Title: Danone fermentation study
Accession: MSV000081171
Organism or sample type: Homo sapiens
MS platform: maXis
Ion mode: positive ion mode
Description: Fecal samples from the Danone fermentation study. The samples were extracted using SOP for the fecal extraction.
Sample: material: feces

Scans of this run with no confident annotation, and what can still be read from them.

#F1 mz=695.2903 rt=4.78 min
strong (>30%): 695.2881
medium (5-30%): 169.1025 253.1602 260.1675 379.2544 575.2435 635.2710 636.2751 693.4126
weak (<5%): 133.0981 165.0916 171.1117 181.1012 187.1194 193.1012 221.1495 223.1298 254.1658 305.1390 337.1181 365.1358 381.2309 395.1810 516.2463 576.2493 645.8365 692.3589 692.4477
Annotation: The ion is C32H48NaO15+. This scan alone may not settle the call.
Peak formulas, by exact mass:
165.0916 C10H13O2+
181.1012 C14H13+
193.1012 C15H13+
223.1298 C11H20NaO3+
305.1390 C17H21O5+
365.1358 C20H22NaO5+
395.1810 C22H28NaO5+
575.2435 C28H40NaO11+
635.2710 C32H43O13+
695.2881 C32H48NaO15+ precursor

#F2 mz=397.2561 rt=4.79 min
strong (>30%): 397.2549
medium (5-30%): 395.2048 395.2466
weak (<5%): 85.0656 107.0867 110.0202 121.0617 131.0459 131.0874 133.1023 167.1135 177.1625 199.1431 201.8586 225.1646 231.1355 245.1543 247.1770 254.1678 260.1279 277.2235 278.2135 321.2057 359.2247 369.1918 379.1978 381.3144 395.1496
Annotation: Unassigned.

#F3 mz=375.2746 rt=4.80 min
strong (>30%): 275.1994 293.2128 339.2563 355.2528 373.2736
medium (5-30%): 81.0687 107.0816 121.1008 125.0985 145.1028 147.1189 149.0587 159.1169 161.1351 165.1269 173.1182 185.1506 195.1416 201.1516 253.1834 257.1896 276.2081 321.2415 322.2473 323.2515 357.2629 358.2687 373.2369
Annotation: Precursor loses H2O to 357.2629, 3 H2O to 321.2415. Small ions: 159.1169 C12H15+, 121.1008 C9H13+, 107.0816 C3H11N2O2+.

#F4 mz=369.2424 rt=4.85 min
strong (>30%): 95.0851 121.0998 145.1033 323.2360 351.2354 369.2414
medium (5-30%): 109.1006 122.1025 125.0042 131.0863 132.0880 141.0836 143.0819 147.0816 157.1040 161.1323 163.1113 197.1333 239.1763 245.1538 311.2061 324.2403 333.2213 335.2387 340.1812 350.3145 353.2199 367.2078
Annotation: Ion formula probably C24H33O3+.

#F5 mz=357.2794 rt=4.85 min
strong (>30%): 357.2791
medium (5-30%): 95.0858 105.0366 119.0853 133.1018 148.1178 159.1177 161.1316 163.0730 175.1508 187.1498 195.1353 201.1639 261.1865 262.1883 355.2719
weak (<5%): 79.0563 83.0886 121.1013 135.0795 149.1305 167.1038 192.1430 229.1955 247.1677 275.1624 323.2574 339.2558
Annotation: Ion formula probably C24H37O2+.

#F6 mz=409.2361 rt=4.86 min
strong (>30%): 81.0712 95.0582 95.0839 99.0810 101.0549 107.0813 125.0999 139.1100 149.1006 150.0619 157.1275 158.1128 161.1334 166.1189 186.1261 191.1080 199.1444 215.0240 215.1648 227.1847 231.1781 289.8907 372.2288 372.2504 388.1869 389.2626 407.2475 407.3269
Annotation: Ion formula probably C24H34NaO4+. Another ion of the same compound would help confirm this.

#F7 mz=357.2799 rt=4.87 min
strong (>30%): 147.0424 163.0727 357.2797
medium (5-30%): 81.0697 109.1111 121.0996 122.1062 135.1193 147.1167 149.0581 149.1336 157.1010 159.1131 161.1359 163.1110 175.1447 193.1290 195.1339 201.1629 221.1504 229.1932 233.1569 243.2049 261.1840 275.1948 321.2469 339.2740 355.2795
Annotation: Ion formula probably C24H37O2+. Much of the strong signal is not assigned to this ion.

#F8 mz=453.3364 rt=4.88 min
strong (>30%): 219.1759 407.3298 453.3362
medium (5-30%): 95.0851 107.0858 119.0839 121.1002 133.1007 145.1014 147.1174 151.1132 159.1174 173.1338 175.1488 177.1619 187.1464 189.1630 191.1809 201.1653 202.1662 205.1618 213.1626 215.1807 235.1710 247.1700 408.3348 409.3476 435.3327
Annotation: The ion is C30H45O3+.
